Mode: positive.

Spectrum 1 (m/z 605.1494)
- 71.0496 ... 14 C4H7O+
- 85.0286 ... 17 C4H5O2+
- 129.0544 ... 4 C6H9O3+
- 220.9064 ... 2
- 313.0700 ... 46
- 341.0648 ... 100 C18H13O7+
- 343.0794 ... 7
- 367.0423 ... 5
- 367.0838 ... 4
- 379.0792 ... 3
- 387.0703 ... 27 C19H15O9+
- 395.0768 ... 4 C21H15O8+
- 397.0910 ... 9 C21H17O8+
- 413.0867 ... 6 C21H17O9+
- 423.4500 ... 3
- 425.0862 ... 3
- 441.0811 ... 54 C22H17O10+
- 459.0907 ... 25 C22H19O11+
Annotation: Likely formula C28H28O15 ([M+H]+, ion C28H29O15+). Estimated probability 0.86. tR 378 s.

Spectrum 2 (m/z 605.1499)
- 71.0496 ... 15 C4H7O+
- 85.0289 ... 18 C4H5O2+
- 129.0542 ... 4 C6H9O3+
- 313.0700 ... 50
- 327.0845 ... 3
- 341.0647 ... 100 C18H13O7+
- 343.0791 ... 6
- 351.0849 ... 4
- 367.0424 ... 6
- 367.0830 ... 4 C20H15O7+
- 369.0975 ... 3
- 379.0791 ... 6
- 387.0703 ... 27 C19H15O9+
- 395.0763 ... 4
- 397.0902 ... 6 C21H17O8+
- 413.0846 ... 6
- 441.0806 ... 56 C22H17O10+
- 459.0909 ... 27 C22H19O11+
Annotation: Likely formula C28H28O15 ([M+H]+, ion C28H29O15+). Estimated probability 0.86. tR 385 s.

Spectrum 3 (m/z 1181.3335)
- 313.0699 ... 67
- 329.0623 ... 8
- 337.0690 ... 9
- 341.0647 ... 28 C18H13O7+
- 343.0802 ... 27 C18H15O7+
- 353.0649 ... 35 C19H13O7+
- 355.0792 ... 11
- 381.0956 ... 14 C21H17O7+
- 409.0906 ... 75 C22H17O8+
- 427.1014 ... 100 C22H19O9+
- 445.1116 ... 34 C22H21O10+
- 477.1177 ... 8 C26H21O9+
- 495.1269 ... 20 C26H23O10+
- 513.1378 ... 34 C26H25O11+
- 835.1860 ... 12 C44H35O17+
- 853.1935 ... 27
- 871.2073 ... 47 C44H39O19+
- 889.2123 ... 11 C33H45O28+
Annotation: Tentative composition C56H61O28+. Estimated probability 0.82. tR 380 s.

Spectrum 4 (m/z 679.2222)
- 71.0497 ... 15 C4H7O+
- 85.0288 ... 24 C4H5O2+
- 287.3362 ... 8
- 313.0704 ... 33
- 335.3832 ... 12
- 341.0652 ... 100 C18H13O7+
- 342.0753 ... 8
- 343.0800 ... 69 C18H15O7+
- 355.0801 ... 7 C19H15O7+
- 379.0813 ... 17 C21H15O7+
- 397.0933 ... 11 C21H17O8+
- 441.0790 ... 34
- 459.0909 ... 11 C22H19O11+
- 471.1612 ... 8
- 515.1531 ... 17 C26H27O11+
- 533.1658 ... 8 C26H29O12+
- 605.1314 ... 8
- 670.4900 ... 11
Annotation: Likely formula C32H38O16 ([M+H]+, ion C32H39O16+). Estimated probability 0.75. tR 379 s.

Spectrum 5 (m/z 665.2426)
- 71.0497 ... 7 C4H7O+
- 85.0288 ... 9 C4H5O2+
- 129.0546 ... 3
- 313.0698 ... 8
- 327.0493 ... 3
- 329.0647 ... 30 C17H13O7+
- 341.0651 ... 8 C18H13O7+
- 343.0804 ... 36 C18H15O7+
- 353.1014 ... 3
- 365.0659 ... 3
- 367.0810 ... 5 C20H15O7+
- 371.0743 ... 2
- 381.0954 ... 7 C21H17O7+
- 383.0752 ... 82 C20H15O8+
- 401.0850 ... 6 C20H17O9+
- 409.0907 ... 12
- 427.1015 ... 100 C22H19O9+
- 445.1120 ... 55 C22H21O10+
Annotation: Likely formula C32H40O15 ([M+H]+, ion C32H41O15+). Estimated probability 0.82. tR 378 s.

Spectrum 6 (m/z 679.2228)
- 71.0496 ... 9 C4H7O+
- 85.0288 ... 18 C4H5O2+
- 118.9538 ... 5
- 243.2805 ... 6
- 268.8607 ... 7
- 313.0699 ... 47
- 327.0834 ... 12
- 337.6799 ... 6
- 341.0644 ... 100 C18H13O7+
- 343.0801 ... 78 C18H15O7+
- 351.0867 ... 8 C20H15O6+
- 379.0805 ... 16 C21H15O7+
- 397.0927 ... 12 C21H17O8+
- 441.0792 ... 36
- 515.1544 ... 12 C26H27O11+
- 517.1125 ... 55
- 533.1652 ... 8 C26H29O12+
Annotation: Likely formula C32H38O16 ([M+H]+, ion C32H39O16+). Estimated probability 0.75. tR 383 s.

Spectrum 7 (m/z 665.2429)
- 71.0498 ... 6 C4H7O+
- 85.0288 ... 9 C4H5O2+
- 129.0544 ... 3
- 313.0694 ... 9
- 329.0648 ... 31 C17H13O7+
- 341.0648 ... 7 C18H13O7+
- 343.0805 ... 34 C18H15O7+
- 353.1009 ... 4 C20H17O6+
- 355.0805 ... 2
- 365.0656 ... 3
- 367.0798 ... 4
- 381.0953 ... 7 C21H17O7+
- 383.0751 ... 84 C20H15O8+
- 401.0865 ... 6 C20H17O9+
- 409.0904 ... 14
- 411.1024 ... 3
- 427.1014 ... 100 C22H19O9+
- 445.1118 ... 60 C22H21O10+
Annotation: Likely formula C32H40O15 ([M+H]+, ion C32H41O15+). Estimated probability 0.82. tR 379 s.

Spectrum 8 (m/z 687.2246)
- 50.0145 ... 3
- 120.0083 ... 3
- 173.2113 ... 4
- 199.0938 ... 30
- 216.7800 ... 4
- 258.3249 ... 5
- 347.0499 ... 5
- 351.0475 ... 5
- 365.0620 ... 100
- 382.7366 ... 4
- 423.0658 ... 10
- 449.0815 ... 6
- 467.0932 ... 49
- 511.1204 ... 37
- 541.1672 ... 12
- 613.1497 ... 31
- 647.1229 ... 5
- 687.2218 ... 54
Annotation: Candidate ion formulas, none certain: C29H39N2O17+ (score 0.33, explains 75%). Precursor loses C6H10O4 to 541.1672. tR 378 s.

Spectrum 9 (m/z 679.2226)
- 71.0496 ... 16 C4H7O+
- 85.0288 ... 26 C4H5O2+
- 313.0689 ... 35
- 335.3376 ... 12
- 335.3854 ... 21
- 341.0643 ... 100 C18H13O7+
- 342.0722 ... 12 C18H14O7+•
- 343.0799 ... 90 C18H15O7+
- 379.0808 ... 19 C21H15O7+
- 387.0672 ... 8
- 397.0908 ... 15 C21H17O8+
- 413.0867 ... 8 C21H17O9+
- 441.0776 ... 32
- 457.7228 ... 9
- 459.0911 ... 18 C22H19O11+
- 471.1672 ... 8 C25H27O9+
- 515.1547 ... 12 C26H27O11+
- 517.1108 ... 46
Annotation: Likely formula C32H38O16 ([M+H]+, ion C32H39O16+). Estimated probability 0.75. tR 385 s.

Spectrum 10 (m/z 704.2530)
- 86.0967 ... 4
- 132.1014 ... 5 C6H14NO2+
- 142.1224 ... 13 C8H16NO+
- 154.1221 ... 7 C9H16NO+
- 188.1276 ... 16 C9H18NO3+
- 200.1277 ... 100 C10H18NO3+
- 313.0697 ... 13
- 327.0495 ... 4 C17H11O7+
- 329.0655 ... 12 C17H13O7+
- 341.0652 ... 21 C18H13O7+
- 343.0804 ... 25 C18H15O7+
- 371.0744 ... 8
- 381.0903 ... 5
- 409.0914 ... 21 C22H17O8+
- 427.1015 ... 52 C22H19O9+
- 442.1482 ... 24 C23H24NO8+
- 496.1591 ... 24 C26H26NO9+
- 558.1947 ... 4
Annotation: Likely formula C34H41NO15 ([M+H]+, ion C34H42NO15+). Estimated probability 0.71. tR 381 s.

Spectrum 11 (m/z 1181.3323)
- 313.0699 ... 64
- 329.0649 ... 25 C17H13O7+
- 341.0648 ... 21 C18H13O7+
- 343.0796 ... 32
- 353.0654 ... 27 C19H13O7+
- 381.0973 ... 10 C21H17O7+
- 393.0947 ... 16
- 409.0907 ... 74 C22H17O8+
- 411.1060 ... 18 C22H19O8+
- 427.1010 ... 100 C22H19O9+
- 445.1131 ... 39 C22H21O10+
- 495.1276 ... 15 C26H23O10+
- 513.1373 ... 34 C26H25O11+
- 746.2708 ... 11
- 835.1795 ... 10 C33H39O25+
- 853.1924 ... 22 C33H41O26+
- 871.2093 ... 45 C44H39O19+
- 889.2148 ... 15
Annotation: Tentative composition C56H61O28+. Estimated probability 0.82. tR 381 s.

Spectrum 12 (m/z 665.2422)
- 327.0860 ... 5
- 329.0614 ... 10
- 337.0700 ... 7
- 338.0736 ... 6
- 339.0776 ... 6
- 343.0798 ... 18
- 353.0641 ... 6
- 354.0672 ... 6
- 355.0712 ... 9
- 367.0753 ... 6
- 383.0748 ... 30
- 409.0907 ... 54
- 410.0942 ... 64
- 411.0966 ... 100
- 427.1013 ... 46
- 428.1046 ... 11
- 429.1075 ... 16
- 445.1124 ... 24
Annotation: Ion formula C32H41O15+; adduct and structure open. This scan alone may not settle the call. Much of the strong signal is not assigned to this ion. tR 380 s.

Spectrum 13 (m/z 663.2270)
- 129.0545 ... 4 C6H9O3+
- 141.0905 ... 4
- 301.0705 ... 6 C16H13O6+
- 313.0700 ... 26
- 329.0647 ... 17 C17H13O7+
- 335.4134 ... 3
- 341.0651 ... 5 C18H13O7+
- 343.0807 ... 10 C18H15O7+
- 353.0647 ... 40 C19H13O7+
- 355.0809 ... 3
- 367.0804 ... 4
- 381.0949 ... 8
- 409.0903 ... 46 C22H17O8+
- 427.1012 ... 100 C22H19O9+
- 445.1121 ... 22 C22H21O10+
- 481.1483 ... 18 C26H25O9+
- 499.1584 ... 55 C26H27O10+
- 517.1694 ... 70 C26H29O11+
Annotation: Likely formula C32H38O15 ([M+H]+, ion C32H39O15+). Estimated probability 0.76. tR 377 s.

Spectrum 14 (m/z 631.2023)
- 82.9165 ... 5
- 85.0287 ... 10 C4H5O2+
- 283.0584 ... 28
- 311.0542 ... 100 C17H11O6+
- 335.3771 ... 6
- 346.2334 ... 4
- 393.0605 ... 14 C21H13O8+
- 395.0752 ... 7 C21H15O8+
- 411.0705 ... 5 C21H15O9+
- 413.1210 ... 22
- 467.1324 ... 37 C25H23O9+
- 549.5126 ... 5
Annotation: Likely formula C31H34O14 ([M+H]+, ion C31H35O14+). Estimated probability 0.72. tR 384 s.

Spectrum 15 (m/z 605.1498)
- 71.0496 ... 13 C4H7O+
- 85.0288 ... 17 C4H5O2+
- 129.0545 ... 7 C6H9O3+
- 313.0698 ... 51
- 327.0844 ... 4
- 341.0648 ... 100 C18H13O7+
- 343.0810 ... 4
- 367.0405 ... 5
- 367.0795 ... 7
- 369.0964 ... 5 C20H17O7+
- 387.0705 ... 28 C19H15O9+
- 395.0747 ... 7 C21H15O8+
- 397.0911 ... 7 C21H17O8+
- 413.0840 ... 5
- 423.0694 ... 5 C22H15O9+
- 441.0810 ... 50 C22H17O10+
- 441.1383 ... 4 C20H25O11+
- 459.0917 ... 25 C22H19O11+
Annotation: Likely formula C28H28O15 ([M+H]+, ion C28H29O15+). Estimated probability 0.86. tR 383 s.

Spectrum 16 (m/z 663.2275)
- 301.0703 ... 3
- 313.0704 ... 14
- 325.0711 ... 2
- 327.0874 ... 10 C18H15O6+
- 329.0645 ... 14 C17H13O7+
- 337.0697 ... 6 C19H13O6+
- 341.0643 ... 3
- 343.0809 ... 9 C18H15O7+
- 353.0644 ... 27 C19H13O7+
- 365.0657 ... 5 C20H13O7+
- 381.0959 ... 6 C21H17O7+
- 409.0907 ... 100 C22H17O8+
- 427.1012 ... 72 C22H19O9+
- 427.1606 ... 2
- 445.1107 ... 13
- 481.1486 ... 11 C26H25O9+
- 499.1590 ... 36 C26H27O10+
- 517.1691 ... 40 C26H29O11+
Annotation: Likely formula C32H38O15 ([M+H]+, ion C32H39O15+). Estimated probability 0.76. tR 378 s.

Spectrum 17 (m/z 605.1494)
- 71.0497 ... 12 C4H7O+
- 85.0287 ... 16 C4H5O2+
- 129.0546 ... 3
- 313.0701 ... 57
- 313.1070 ... 4
- 335.3809 ... 5
- 341.0648 ... 100 C18H13O7+
- 343.0818 ... 5 C18H15O7+
- 353.0636 ... 3
- 367.0421 ... 5
- 367.0827 ... 4 C20H15O7+
- 379.0799 ... 4 C21H15O7+
- 387.0696 ... 29 C19H15O9+
- 395.0763 ... 5 C21H15O8+
- 397.0897 ... 6
- 413.0854 ... 7 C21H17O9+
- 441.0800 ... 62 C22H17O10+
- 459.0908 ... 26 C22H19O11+
Annotation: Likely formula C28H28O15 ([M+H]+, ion C28H29O15+). Estimated probability 0.86. tR 383 s.

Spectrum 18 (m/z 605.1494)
- 71.0497 ... 10 C4H7O+
- 85.0287 ... 16 C4H5O2+
- 129.0545 ... 5 C6H9O3+
- 313.0697 ... 52
- 327.0865 ... 3
- 341.0645 ... 100 C18H13O7+
- 343.0813 ... 5 C18H15O7+
- 367.0424 ... 5
- 367.0830 ... 4 C20H15O7+
- 387.0706 ... 32 C19H15O9+
- 395.0735 ... 4
- 397.0908 ... 7 C21H17O8+
- 413.0843 ... 5
- 423.0699 ... 5 C22H15O9+
- 441.0811 ... 63 C22H17O10+
- 459.0916 ... 24 C22H19O11+
- 549.1444 ... 4
- 561.3195 ... 3
Annotation: Likely formula C28H28O15 ([M+H]+, ion C28H29O15+). Estimated probability 0.86. tR 380 s.

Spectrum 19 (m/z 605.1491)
- 71.0497 ... 12 C4H7O+
- 85.0288 ... 19 C4H5O2+
- 129.0547 ... 5 C6H9O3+
- 313.0692 ... 52
- 327.0854 ... 6 C18H15O6+
- 341.0651 ... 100 C18H13O7+
- 341.1068 ... 5 C12H21O11+
- 343.0804 ... 4 C18H15O7+
- 367.0407 ... 6
- 367.0823 ... 4 C20H15O7+
- 369.0979 ... 5 C20H17O7+
- 387.0685 ... 28
- 397.0898 ... 5
- 413.0873 ... 7 C21H17O9+
- 415.1033 ... 4
- 423.0679 ... 4
- 441.0804 ... 57 C22H17O10+
- 459.0915 ... 27 C22H19O11+
Annotation: Likely formula C28H28O15 ([M+H]+, ion C28H29O15+). Estimated probability 0.86. tR 382 s.

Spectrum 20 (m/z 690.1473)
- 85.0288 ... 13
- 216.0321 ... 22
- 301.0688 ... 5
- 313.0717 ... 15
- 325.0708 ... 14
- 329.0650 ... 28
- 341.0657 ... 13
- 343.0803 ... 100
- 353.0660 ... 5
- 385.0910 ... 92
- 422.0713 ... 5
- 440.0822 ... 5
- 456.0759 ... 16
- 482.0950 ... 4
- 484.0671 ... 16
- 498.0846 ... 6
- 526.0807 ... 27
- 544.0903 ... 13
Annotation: Precursor loses C6H10O4 to 544.0903. Small ions: 85.0288 C4H5O2+. tR 377 s.

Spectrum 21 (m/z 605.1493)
- 71.0497 ... 14 C4H7O+
- 85.0287 ... 18 C4H5O2+
- 129.0542 ... 5 C6H9O3+
- 147.0638 ... 3
- 313.0698 ... 47
- 327.0863 ... 5 C18H15O6+
- 341.0648 ... 100 C18H13O7+
- 343.0811 ... 5 C18H15O7+
- 367.0423 ... 3
- 367.0815 ... 5 C20H15O7+
- 369.0948 ... 5
- 387.0705 ... 25 C19H15O9+
- 395.0766 ... 4 C21H15O8+
- 397.0916 ... 9 C21H17O8+
- 413.0857 ... 7 C21H17O9+
- 441.0813 ... 55 C22H17O10+
- 459.0910 ... 24 C22H19O11+
- 579.1987 ... 2
Annotation: Likely formula C28H28O15 ([M+H]+, ion C28H29O15+). Estimated probability 0.86. tR 379 s.

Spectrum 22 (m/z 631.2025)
- 71.0495 ... 6 C4H7O+
- 85.0287 ... 7 C4H5O2+
- 217.2325 ... 2
- 224.7400 ... 3
- 263.0032 ... 2
- 283.0598 ... 30 C16H11O5+
- 311.0542 ... 100 C17H11O6+
- 321.1533 ... 3
- 335.3924 ... 6
- 365.0653 ... 5 C20H13O7+
- 393.0584 ... 18
- 411.0717 ... 7 C21H15O9+
- 413.1213 ... 20 C22H21O8+
- 467.1318 ... 29 C25H23O9+
Annotation: Likely formula C31H34O14 ([M+H]+, ion C31H35O14+). Estimated probability 0.73. tR 384 s.

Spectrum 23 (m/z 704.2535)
- 86.0970 ... 6 C5H12N+
- 132.1015 ... 5 C6H14NO2+
- 142.1227 ... 8 C8H16NO+
- 154.1226 ... 8 C9H16NO+
- 188.1274 ... 16 C9H18NO3+
- 200.1279 ... 100 C10H18NO3+
- 313.0693 ... 10
- 314.9785 ... 5
- 329.0651 ... 10 C17H13O7+
- 341.0638 ... 20
- 343.0793 ... 15
- 371.0748 ... 7 C19H15O8+
- 403.4353 ... 5
- 409.0901 ... 13 C22H17O8+
- 427.1024 ... 52 C22H19O9+
- 442.1486 ... 19 C23H24NO8+
- 496.1622 ... 26 C26H26NO9+
- 520.9532 ... 6
Annotation: Likely formula C34H41NO15 ([M+H]+, ion C34H42NO15+). Estimated probability 0.71. tR 382 s.

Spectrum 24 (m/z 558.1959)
- 86.0967 ... 9 C5H12N+
- 132.1015 ... 8 C6H14NO2+
- 142.1224 ... 19 C8H16NO+
- 154.1223 ... 8 C9H16NO+
- 188.1277 ... 17 C9H18NO3+
- 200.1276 ... 100 C10H18NO3+
- 313.0699 ... 25
- 327.0480 ... 5 C15H12NaO7+
- 329.0667 ... 10 C17H13O7+
- 341.0643 ... 20
- 343.0804 ... 28
- 353.0632 ... 3
- 371.0766 ... 9 C19H15O8+
- 409.0919 ... 15
- 427.1005 ... 22 C20H20NaO9+
- 442.1490 ... 22
- 496.1587 ... 26
- 540.1373 ... 3
Annotation: Tentative composition C26H33NNaO11+. Another ion of the same compound would help confirm this. Estimated probability 0.83. tR 377 s.

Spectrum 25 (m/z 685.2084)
- 203.0521 ... 35 C6H12NaO6+
- 349.0673 ... 82 C18H14NaO6+
- 359.0511 ... 8
- 375.0467 ... 49 C19H12NaO7+
- 377.0594 ... 10
- 404.0490 ... 11 C20H13NaO8+•
- 431.0729 ... 47 C22H16NaO8+
- 449.0826 ... 81 C22H18NaO9+
- 460.1125 ... 7
- 479.1291 ... 8
- 487.1346 ... 8 C26H24NaO8+
- 505.1462 ... 74 C26H26NaO9+
- 511.1205 ... 18 C24H24NaO11+
- 523.1566 ... 79 C26H28NaO10+
- 611.1326 ... 44
- 641.1841 ... 6
- 667.1990 ... 17 C32H36NaO14+ (H2O lost)
- 685.2084 ... 100 precursor
Annotation: Tentative composition C32H38NaO15+. Estimated probability 0.51. tR 380 s.

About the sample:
Species: Senna alexandrina
Acquired on: Orbitrap Fusion
Material: leaf
Setting: botanical garden, adult live plants
Title: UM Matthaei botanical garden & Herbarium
Tags: Plant peptides
